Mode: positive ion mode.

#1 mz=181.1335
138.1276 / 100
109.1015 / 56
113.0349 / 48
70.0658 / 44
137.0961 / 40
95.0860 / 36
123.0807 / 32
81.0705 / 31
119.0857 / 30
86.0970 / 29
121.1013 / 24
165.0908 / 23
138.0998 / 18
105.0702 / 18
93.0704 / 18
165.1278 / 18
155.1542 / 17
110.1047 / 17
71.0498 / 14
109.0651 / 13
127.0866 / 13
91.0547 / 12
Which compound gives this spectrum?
Best ion formula, uncertain: C10H17N2O+. Estimated probability 0.78. Observed at 525 s.
Fragment ions: 138.1276: C9H16N+ (HNCO lost); 137.0961: C9H13O+ (CH4N2 lost); 127.0866: C6H11N2O+ (C4H6 lost); 123.0807: C8H11O+ (C2H6N2 lost); 121.1013: C9H13+ (CH4N2O lost); 119.0857: C9H11+ (CH6N2O lost); 109.1015: C8H13+ (C2H4N2O lost); 109.0651: C7H9O+ (C3H8N2 lost); 105.0702: C8H9+ (C2H8N2O lost); 95.0860: C7H11+ (C3H6N2O lost); 93.0704: C7H9+ (C3H8N2O lost); 91.0547: C7H7+ (C3H10N2O lost); 86.0970: C5H12N+ (C5H5NO lost); 81.0705: C6H9+ (C4H8N2O lost); 71.0498: C4H7O+ (C6H10N2 lost); 70.0658: C4H8N+ (C6H9NO lost)

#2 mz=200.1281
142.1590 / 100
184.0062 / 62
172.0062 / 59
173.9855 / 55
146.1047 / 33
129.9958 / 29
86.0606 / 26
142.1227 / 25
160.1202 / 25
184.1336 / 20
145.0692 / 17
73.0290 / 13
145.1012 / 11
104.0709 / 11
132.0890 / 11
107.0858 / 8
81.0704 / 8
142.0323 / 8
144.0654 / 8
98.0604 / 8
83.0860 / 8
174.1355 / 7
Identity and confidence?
C10H18NO3+; most likely C10H17NO3 as [M+H]+. No structure assigned. Some main peaks are unassigned, so the spectrum may be mixed. Observed at 525 s.

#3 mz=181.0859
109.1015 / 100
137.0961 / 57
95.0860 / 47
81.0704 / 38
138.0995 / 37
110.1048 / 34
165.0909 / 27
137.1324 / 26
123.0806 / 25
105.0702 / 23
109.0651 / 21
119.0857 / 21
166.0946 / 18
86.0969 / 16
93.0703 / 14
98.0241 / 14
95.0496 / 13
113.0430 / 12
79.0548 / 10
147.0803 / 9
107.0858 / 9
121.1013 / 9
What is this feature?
Precursor loses CO2 to 137.0961, C3H2O3 to 95.0860. Low-mass fragments fit 137.0961 C9H13O+, 123.0806 C8H11O+, 121.1013 C9H13+, 119.0857 C9H11+, 109.1015 C8H13+, 109.0651 C7H9O+, 107.0858 C8H11+, 105.0702 C8H9+, 95.0860 C7H11+, 95.0496 C6H7O+, 93.0703 C7H9+, 81.0704 C6H9+, 79.0548 C6H7+. Observed at 528 s.

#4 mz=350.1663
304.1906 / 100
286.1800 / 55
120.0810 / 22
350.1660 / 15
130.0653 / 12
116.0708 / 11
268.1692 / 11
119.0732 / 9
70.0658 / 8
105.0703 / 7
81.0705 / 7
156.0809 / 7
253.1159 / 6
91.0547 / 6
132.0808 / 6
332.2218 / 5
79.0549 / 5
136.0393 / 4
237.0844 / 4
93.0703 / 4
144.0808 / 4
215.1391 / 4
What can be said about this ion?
Low-mass fragments fit 156.0809 C11H10N+, 132.0808 C9H10N+, 130.0653 C9H8N+, 120.0810 C8H10N+, 116.0708 C5H10NO2+, 105.0703 C8H9+, 91.0547 C7H7+, 81.0705 C6H9+. Observed at 529 s.

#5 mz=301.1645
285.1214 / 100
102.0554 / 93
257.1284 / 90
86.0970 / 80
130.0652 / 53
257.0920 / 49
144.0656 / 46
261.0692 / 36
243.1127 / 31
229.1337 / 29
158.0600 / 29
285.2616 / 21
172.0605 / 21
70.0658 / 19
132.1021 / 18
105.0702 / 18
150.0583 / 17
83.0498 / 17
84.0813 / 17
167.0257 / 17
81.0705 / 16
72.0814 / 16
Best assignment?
Low-mass fragments fit 132.1021 C6H14NO2+, 130.0652 C9H8N+, 105.0702 C8H9+, 102.0554 C4H8NO2+, 86.0970 C5H12N+, 84.0813 C5H10N+, 83.0498 C5H7O+, 81.0705 C6H9+. Observed at 533 s.

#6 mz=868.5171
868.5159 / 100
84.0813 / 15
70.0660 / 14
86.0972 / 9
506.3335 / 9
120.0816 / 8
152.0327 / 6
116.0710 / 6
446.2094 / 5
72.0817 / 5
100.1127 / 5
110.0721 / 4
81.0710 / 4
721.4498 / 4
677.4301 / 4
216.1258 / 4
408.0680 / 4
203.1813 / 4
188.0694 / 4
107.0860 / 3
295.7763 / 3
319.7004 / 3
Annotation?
Low-mass fragments fit 116.0710 C5H10NO2+, 107.0860 C8H11+, 100.1127 C6H14N+, 84.0813 C5H10N+. Observed at 535 s.

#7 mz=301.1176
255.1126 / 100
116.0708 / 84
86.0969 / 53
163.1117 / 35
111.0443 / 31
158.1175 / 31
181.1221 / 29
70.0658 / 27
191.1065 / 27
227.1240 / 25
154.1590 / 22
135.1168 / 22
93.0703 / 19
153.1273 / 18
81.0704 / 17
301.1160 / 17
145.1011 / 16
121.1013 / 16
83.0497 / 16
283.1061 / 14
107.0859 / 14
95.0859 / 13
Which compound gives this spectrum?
Best ion formula, uncertain: C16H17N2O4+. This scan alone may not settle the call. Estimated probability 0.83. Observed at 537 s.
Fragment ions: 301.1160: C16H17N2O4+ precursor; 255.1126: C15H15N2O2+ (CH2O2 lost); 191.1065: C12H15O2+ (C4H2N2O2 lost); 145.1011: C11H13+ (C5H4N2O4 lost); 121.1013: C9H13+ (C7H4N2O4 lost); 116.0708: C5H10NO2+ (C11H7NO2 lost); 111.0443: C6H7O2+ (C10H10N2O2 lost); 107.0859: C8H11+ (C8H6N2O4 lost); 95.0859: C7H11+; 93.0703: C7H9+; 83.0497: C5H7O+; 81.0704: C6H9+; 70.0658: C4H8N+

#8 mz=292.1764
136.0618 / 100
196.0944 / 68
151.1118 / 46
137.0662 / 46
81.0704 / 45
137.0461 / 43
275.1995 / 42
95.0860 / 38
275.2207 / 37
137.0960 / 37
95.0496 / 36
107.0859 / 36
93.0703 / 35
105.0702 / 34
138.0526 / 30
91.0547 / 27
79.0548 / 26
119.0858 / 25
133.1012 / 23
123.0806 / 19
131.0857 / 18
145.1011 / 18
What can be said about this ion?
Low-mass fragments fit 145.1011 C11H13+, 137.0461 C5H5N4O+, 136.0618 C5H6N5+, 133.1012 C10H13+, 95.0860 C7H11+, 91.0547 C7H7+, 81.0704 C6H9+, 79.0548 C6H7+. Observed at 539 s.

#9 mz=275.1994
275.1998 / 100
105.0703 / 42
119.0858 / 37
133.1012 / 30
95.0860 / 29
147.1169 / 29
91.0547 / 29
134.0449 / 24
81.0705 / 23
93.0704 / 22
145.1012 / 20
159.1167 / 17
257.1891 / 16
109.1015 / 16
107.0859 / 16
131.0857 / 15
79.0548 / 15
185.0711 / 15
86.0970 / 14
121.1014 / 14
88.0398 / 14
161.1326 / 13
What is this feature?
Precursor loses H2O to 257.1891. Low-mass fragments fit 161.1326 C12H17+, 159.1167 C12H15+, 147.1169 C11H15+, 145.1012 C11H13+, 133.1012 C10H13+, 131.0857 C10H11+, 121.1014 C9H13+, 119.0858 C9H11+, 109.1015 C8H13+, 107.0859 C8H11+, 105.0703 C8H9+, 95.0860 C7H11+, 93.0704 C7H9+, 91.0547 C7H7+, 86.0970 C5H12N+, 81.0705 C6H9+, 79.0548 C6H7+. Observed at 539 s.

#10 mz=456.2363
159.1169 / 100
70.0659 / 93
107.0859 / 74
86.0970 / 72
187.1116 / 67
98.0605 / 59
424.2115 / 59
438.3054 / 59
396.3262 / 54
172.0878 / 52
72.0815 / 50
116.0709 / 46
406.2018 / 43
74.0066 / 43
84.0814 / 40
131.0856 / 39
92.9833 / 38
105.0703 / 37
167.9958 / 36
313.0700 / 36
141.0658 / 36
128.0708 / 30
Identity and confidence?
Precursor loses CH4O to 424.2115. Low-mass fragments fit 159.1169 C12H15+, 141.0658 C6H9N2O2+, 131.0856 C10H11+, 128.0708 C6H10NO2+, 116.0709 C5H10NO2+, 107.0859 C8H11+, 105.0703 C8H9+, 98.0605 C5H8NO+, 86.0970 C5H12N+. Observed at 540 s.

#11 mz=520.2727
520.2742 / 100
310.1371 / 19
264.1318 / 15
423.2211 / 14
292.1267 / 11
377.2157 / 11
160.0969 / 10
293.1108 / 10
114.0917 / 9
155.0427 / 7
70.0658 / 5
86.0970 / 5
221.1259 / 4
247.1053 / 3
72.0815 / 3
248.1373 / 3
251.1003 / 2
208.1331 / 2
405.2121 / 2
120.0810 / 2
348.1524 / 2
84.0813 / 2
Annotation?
C23H39N5NaO7+; most likely C23H39N5O7 as [M+Na]+. No structure assigned. This ion alone may not settle the call. Estimated probability 0.89. Observed at 547 s.
Fragment ions: 520.2742: C23H39N5NaO7+ precursor; 423.2211: C18H32N4NaO6+ (C5H7NO lost); 405.2121: C18H30N4NaO5+ (C5H9NO2 lost); 377.2157: C17H30N4NaO4+ (C6H9NO3 lost); 310.1371: C12H21N3NaO5+; 293.1108: C12H18N2NaO5+; 292.1267: C12H19N3NaO4+; 264.1318: C11H19N3NaO3+; 251.1003: C10H16N2NaO4+; 248.1373: C11H19N3NaO2+; 247.1053: C11H16N2NaO3+; 221.1259: C10H18N2NaO2+; 208.1331: C12H18NO2+; 160.0969: C7H14NO3+; 155.0427: C4H8N2NaO3+; 120.0810: C8H10N+; 114.0917: C6H12NO+; 86.0970: C5H12N+; 84.0813: C5H10N+; 72.0815: C4H10N+; 70.0658: C4H8N+

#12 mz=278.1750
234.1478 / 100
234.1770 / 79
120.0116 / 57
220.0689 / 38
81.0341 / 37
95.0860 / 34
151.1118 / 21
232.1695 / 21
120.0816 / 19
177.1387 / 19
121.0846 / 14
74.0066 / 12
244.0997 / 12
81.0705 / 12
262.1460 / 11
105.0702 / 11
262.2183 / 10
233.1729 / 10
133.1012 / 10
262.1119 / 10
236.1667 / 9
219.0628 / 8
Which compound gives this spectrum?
C16H24NO3+; most likely C16H23NO3 as [M+H]+. No structure assigned. Observed at 548 s.

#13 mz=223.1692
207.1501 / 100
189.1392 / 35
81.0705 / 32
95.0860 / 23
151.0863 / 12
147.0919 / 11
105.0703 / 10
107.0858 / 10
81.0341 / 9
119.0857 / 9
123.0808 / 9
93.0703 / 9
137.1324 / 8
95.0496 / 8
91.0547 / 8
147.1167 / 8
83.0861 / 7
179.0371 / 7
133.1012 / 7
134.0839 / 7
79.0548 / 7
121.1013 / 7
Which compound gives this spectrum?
Best ion formula, uncertain: C14H23O2+. Some main peaks are unassigned, so the spectrum may be mixed. Observed at 549 s.

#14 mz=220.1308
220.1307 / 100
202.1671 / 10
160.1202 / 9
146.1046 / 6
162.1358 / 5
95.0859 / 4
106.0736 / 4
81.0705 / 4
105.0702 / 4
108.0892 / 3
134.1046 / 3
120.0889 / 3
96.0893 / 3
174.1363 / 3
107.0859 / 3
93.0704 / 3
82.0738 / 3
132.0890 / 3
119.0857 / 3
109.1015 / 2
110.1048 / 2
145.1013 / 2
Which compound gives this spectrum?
Low-mass fragments fit 109.1015 C8H13+, 107.0859 C8H11+, 95.0859 C7H11+, 93.0704 C7H9+, 81.0705 C6H9+. Observed at 550 s.

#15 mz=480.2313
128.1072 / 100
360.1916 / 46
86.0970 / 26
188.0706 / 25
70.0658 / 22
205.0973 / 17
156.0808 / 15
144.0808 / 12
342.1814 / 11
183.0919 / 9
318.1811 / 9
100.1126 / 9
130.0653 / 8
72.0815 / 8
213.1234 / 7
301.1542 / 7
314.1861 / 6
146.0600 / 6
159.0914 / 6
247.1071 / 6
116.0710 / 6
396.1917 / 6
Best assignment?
Low-mass fragments fit 159.0914 C10H11N2+, 156.0808 C11H10N+, 144.0808 C10H10N+, 130.0653 C9H8N+, 128.1072 C7H14NO+, 116.0710 C5H10NO2+, 100.1126 C6H14N+, 86.0970 C5H12N+. Candidate ion formulas, none certain: C27H34N3O3S+ 0.39; C21H35N3NaO8+ 0.15. Observed at 551 s.

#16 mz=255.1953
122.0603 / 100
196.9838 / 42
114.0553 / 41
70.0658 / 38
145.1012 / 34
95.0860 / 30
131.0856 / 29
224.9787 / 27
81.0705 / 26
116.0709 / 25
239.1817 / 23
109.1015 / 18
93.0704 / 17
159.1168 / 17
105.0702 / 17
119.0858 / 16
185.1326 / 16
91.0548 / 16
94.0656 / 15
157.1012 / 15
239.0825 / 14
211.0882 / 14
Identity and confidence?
Low-mass fragments fit 109.1015 C8H13+, 95.0860 C7H11+, 93.0704 C7H9+, 81.0705 C6H9+. Observed at 552 s.

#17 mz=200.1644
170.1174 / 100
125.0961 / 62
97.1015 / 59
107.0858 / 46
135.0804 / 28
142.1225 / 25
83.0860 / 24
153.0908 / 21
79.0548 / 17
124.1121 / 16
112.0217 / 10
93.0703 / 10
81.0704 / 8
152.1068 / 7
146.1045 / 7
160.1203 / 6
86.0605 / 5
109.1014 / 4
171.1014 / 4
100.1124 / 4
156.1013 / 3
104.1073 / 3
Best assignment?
Best ion formula, uncertain: C11H22NO2+. Estimated probability 0.74. Observed at 555 s.
Fragment ions: 170.1174: C9H16NO2+ (C2H6 lost); 152.1068: C9H14NO+ (C2H8O lost); 142.1225: C8H16NO+ (C3H6O lost); 125.0961: C8H13O+ (C3H9NO lost); 124.1121: C8H14N+ (C3H8O2 lost); 109.1014: C8H13+ (C3H9NO2 lost); 107.0858: C8H11+ (C3H11NO2 lost); 97.1015: C7H13+ (C4H9NO2 lost); 93.0703: C7H9+ (C4H13NO2 lost); 86.0605: C4H8NO+ (C7H14O lost); 83.0860: C6H11+ (C5H11NO2 lost); 81.0704: C6H9+ (C5H13NO2 lost); 79.0548: C6H7+ (C5H15NO2 lost)

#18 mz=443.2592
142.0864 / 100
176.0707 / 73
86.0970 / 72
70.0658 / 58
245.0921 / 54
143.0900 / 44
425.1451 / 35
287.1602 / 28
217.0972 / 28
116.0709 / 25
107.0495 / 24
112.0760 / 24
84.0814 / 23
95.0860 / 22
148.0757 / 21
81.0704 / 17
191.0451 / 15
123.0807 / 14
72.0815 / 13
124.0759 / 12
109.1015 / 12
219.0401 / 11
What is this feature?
Low-mass fragments fit 142.0864 C7H12NO2+, 124.0759 C7H10NO+, 123.0807 C8H11O+, 116.0709 C5H10NO2+, 112.0760 C6H10NO+, 109.1015 C8H13+, 107.0495 C7H7O+, 95.0860 C7H11+, 86.0970 C5H12N+, 84.0814 C5H10N+, 81.0704 C6H9+. Observed at 555 s.

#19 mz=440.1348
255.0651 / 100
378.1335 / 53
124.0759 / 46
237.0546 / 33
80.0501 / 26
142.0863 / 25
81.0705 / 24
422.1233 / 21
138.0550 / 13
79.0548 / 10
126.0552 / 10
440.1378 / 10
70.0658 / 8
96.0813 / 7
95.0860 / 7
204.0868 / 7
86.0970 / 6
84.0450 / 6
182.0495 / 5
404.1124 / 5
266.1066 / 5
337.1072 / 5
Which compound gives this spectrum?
Candidate ion formulas, none certain: C23H22NO8+ 0.73. If C23H22NO8+: main product ions: 422.1233 C23H20NO7+, 404.1124 C23H18NO6+, 378.1335 C22H20NO5+, 337.1072 C20H17O5+, 255.0651 C15H11O4+, 237.0546 C15H9O3+, 204.0868 C8H14NO5+, 142.0863 C7H12NO2+, 138.0550 C7H8NO2+, 126.0552 C6H8NO2+, 124.0759 C7H10NO+, 96.0813 C6H10N+, 95.0860 C7H11+, 86.0970 C5H12N+, 84.0450 C4H6NO+, 81.0705 C6H9+, 80.0501 C5H6N+, 79.0548 C6H7+, 70.0658 C4H8N+. Observed at 557 s.

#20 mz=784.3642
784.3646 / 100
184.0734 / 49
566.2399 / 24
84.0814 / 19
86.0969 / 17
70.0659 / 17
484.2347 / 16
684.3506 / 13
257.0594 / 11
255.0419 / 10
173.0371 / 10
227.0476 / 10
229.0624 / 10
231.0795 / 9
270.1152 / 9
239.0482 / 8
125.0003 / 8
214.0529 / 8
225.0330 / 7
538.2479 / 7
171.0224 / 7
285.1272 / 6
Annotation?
Low-mass fragments fit 86.0969 C5H12N+, 84.0814 C5H10N+. Observed at 560 s.

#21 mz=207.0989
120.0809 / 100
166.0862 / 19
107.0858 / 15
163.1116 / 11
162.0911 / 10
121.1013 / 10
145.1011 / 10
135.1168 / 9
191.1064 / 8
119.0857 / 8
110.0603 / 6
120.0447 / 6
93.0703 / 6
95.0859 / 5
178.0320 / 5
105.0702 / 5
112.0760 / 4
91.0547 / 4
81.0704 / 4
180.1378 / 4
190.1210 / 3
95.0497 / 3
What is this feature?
Low-mass fragments fit 162.0911 C10H12NO+, 135.1168 C10H15+, 121.1013 C9H13+, 107.0858 C8H11+, 93.0703 C7H9+. Observed at 561 s.

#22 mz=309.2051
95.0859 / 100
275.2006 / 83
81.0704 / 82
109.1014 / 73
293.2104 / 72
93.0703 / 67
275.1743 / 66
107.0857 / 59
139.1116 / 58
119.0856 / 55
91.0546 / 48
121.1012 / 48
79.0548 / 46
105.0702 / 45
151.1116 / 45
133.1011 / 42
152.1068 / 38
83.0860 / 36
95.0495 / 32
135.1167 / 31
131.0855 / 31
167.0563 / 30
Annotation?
Low-mass fragments fit 167.0563 C6H7N4O2+, 151.1116 C10H15O+, 139.1116 C9H15O+, 135.1167 C10H15+, 133.1011 C10H13+, 131.0855 C10H11+, 121.1012 C9H13+, 119.0856 C9H11+, 109.1014 C8H13+, 107.0857 C8H11+, 105.0702 C8H9+, 95.0859 C7H11+, 95.0495 C6H7O+, 93.0703 C7H9+, 91.0546 C7H7+, 83.0860 C6H11+, 81.0704 C6H9+, 79.0548 C6H7+. Observed at 561 s.

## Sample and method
Organism or sample type: Streptomyces clavuligerus
Sample metadata: strain: ATCC 27064
Data set: Streptomyces clavuligerus Lab
Accession: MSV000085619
